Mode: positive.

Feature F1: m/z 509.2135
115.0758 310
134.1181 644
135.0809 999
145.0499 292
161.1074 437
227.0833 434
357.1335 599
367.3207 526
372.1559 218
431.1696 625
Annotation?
Neutral losses: C6H6 to 431.1696. Low-mass fragments fit 161.1074 C10H13N2+, 134.1181 C6H16NO2+. Elutes at 661 s.

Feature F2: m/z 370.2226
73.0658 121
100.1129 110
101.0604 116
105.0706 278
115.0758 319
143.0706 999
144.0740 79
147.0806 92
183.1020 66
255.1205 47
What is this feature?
Ranked ion formulas (unconfirmed): C19H32NO6+ (88% of fragment height). If C19H32NO6+: assigned ions: 183.1020 C10H15O3+, 147.0806 C10H11O+, 115.0758 C6H11O2+, 105.0706 C8H9+, 101.0604 C5H9O2+, 73.0658 C4H9O+. Elutes at 662 s.

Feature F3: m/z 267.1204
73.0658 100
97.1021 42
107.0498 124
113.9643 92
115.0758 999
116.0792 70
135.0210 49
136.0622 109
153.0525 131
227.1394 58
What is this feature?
Low-mass fragments fit 73.0658 C4H9O+. Elutes at 663 s.

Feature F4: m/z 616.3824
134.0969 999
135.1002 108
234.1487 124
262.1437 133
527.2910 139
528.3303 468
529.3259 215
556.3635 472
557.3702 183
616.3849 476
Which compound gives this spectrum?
Neutral losses: C2H4O2 to 556.3635. Low-mass fragments fit 134.0969 C9H12N+. Elutes at 663 s.

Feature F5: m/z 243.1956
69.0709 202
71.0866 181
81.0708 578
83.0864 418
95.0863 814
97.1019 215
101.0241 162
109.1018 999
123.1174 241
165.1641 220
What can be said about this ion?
Low-mass fragments fit 165.1641 C12H21+, 123.1174 C9H15+, 109.1018 C8H13+, 101.0241 C4H5O3+, 97.1019 C7H13+, 95.0863 C7H11+, 83.0864 C6H11+, 81.0708 C6H9+, 71.0866 C5H11+, 69.0709 C5H9+. Elutes at 664 s.

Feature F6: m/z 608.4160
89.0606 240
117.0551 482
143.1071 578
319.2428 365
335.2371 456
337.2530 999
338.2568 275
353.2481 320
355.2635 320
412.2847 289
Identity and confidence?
Low-mass fragments fit 117.0551 C5H9O3+, 89.0606 C4H9O2+. Elutes at 665 s.

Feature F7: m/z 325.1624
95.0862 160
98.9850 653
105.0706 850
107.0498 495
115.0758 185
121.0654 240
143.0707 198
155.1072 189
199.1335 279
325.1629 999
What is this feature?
C15H26NaO6+; most likely C15H26O6 as [M+Na]+. No structure assigned. (p = 0.86). Elutes at 665 s.
Annotated peaks: 325.1629 precursor | 199.1335 C11H19O3+ | 155.1072 C9H15O2+ | 121.0654 C8H9O+ | 115.0758 C6H11O2+ | 107.0498 C7H7O+ | 105.0706 C8H9+ | 95.0862 C7H11+

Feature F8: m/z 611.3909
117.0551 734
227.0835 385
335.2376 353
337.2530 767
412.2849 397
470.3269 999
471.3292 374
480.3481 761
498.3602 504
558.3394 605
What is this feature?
Low-mass fragments fit 117.0551 C5H9O3+. Elutes at 665 s.

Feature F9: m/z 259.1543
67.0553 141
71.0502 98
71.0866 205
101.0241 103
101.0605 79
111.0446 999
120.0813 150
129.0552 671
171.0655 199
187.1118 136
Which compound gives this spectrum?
Ranked ion formulas (unconfirmed): C13H23O5+ (81% of fragment height). Top candidate: [M+H]+ of C13H22O5. If C13H23O5+: peaks explained: 187.1118 C13H15O+, 171.0655 C8H11O4+, 129.0552 C6H9O3+, 111.0446 C6H7O2+, 101.0605 C5H9O2+, 101.0241 C4H5O3+, 71.0866 C5H11+, 71.0502 C4H7O+, 67.0553 C5H7+. Elutes at 666 s.

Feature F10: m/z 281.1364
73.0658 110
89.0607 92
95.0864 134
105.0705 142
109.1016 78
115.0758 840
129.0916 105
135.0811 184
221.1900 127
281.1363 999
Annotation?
C13H22NaO5+; most likely C13H22O5 as [M+Na]+. No structure assigned. This ion alone may not settle the call. (p = 0.79). Elutes at 667 s.
Annotated peaks: 281.1363 precursor | 135.0811 C9H11O+ | 129.0916 C7H13O2+ | 115.0758 C6H11O2+ | 109.1016 C8H13+ | 105.0705 C8H9+ | 95.0864 C7H11+ | 89.0607 C4H9O2+ | 73.0658 C4H9O+

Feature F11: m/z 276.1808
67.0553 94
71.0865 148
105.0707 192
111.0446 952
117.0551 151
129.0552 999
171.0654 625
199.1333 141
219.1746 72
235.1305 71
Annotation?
C13H26NO5+; most likely C13H22O5 as [M+NH4]+. No structure assigned. (p = 0.86). Elutes at 668 s.
Annotated peaks: 199.1333 C11H19O3+ | 129.0552 C6H9O3+ | 117.0551 C5H9O3+ | 111.0446 C6H7O2+ | 105.0707 C8H9+ | 71.0865 C5H11+ | 67.0553 C5H7+

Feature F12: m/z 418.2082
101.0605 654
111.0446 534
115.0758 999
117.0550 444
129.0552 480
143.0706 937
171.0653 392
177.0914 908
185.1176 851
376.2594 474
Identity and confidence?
Low-mass fragments fit 129.0552 C6H9O3+, 117.0550 C5H9O3+, 111.0446 C6H7O2+, 101.0605 C5H9O2+. Ranked ion formulas (unconfirmed): C19H32NO9+ (87% of fragment height). Elutes at 668 s.

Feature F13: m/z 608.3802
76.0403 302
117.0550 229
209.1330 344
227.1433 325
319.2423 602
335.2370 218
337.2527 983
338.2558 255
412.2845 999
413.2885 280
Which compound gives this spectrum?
C33H54NO9+; most likely C33H53NO9 as [M+H]+. No structure assigned. (p = 0.82). Elutes at 669 s.
Annotated peaks: 412.2845 C26H38NO3+ | 337.2527 C24H33O+ | 319.2423 C24H31+ | 227.1433 C16H19O+ | 209.1330 C16H17+ | 117.0550 C5H9O3+ | 76.0403 C2H6NO2+
Possible structures for C33H53NO9 [M+H]+ (probability): CC(CCC(=O)NCC(=O)O)C1CCC2C3C(O)CC4CC(OC(=O)CCCCCC(=O)O)CCC4(C)C3CC(O)C12C (in silico) (12%) | CC(CCC(=O)NCC(=O)O)C1CCC2C3C(O)CC4CC(O)CCC4(C)C3CC(OC(=O)CCCCCC(=O)O)C12C (in silico) (3%) | none of these (85%)

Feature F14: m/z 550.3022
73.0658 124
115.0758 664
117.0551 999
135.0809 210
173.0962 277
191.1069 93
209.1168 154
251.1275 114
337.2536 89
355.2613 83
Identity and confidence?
Tentative composition C29H44NO9+. (p = 0.61). Elutes at 670 s.
Annotated peaks: 337.2536 C24H33O+ | 251.1275 C14H19O4+ | 209.1168 C12H17O3+ | 191.1069 C12H15O2+ | 173.0962 C12H13O+ | 135.0809 C9H11O+ | 117.0551 C5H9O3+ | 115.0758 C6H11O2+ | 73.0658 C4H9O+

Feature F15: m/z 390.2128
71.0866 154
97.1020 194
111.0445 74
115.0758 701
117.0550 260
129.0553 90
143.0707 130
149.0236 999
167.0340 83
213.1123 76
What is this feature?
Low-mass fragments fit 129.0553 C6H9O3+, 117.0550 C5H9O3+, 111.0445 C6H7O2+, 97.1020 C7H13+, 71.0866 C5H11+. Elutes at 670 s.

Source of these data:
Organism: Fusarium fujikuroi
Instrument: Q Exactive
Treatment: unconditioned medium control
Medium: high-nitrogen ICI medium (60 mM NH4NO3)
Material: culture extract
Data set: Fusarium
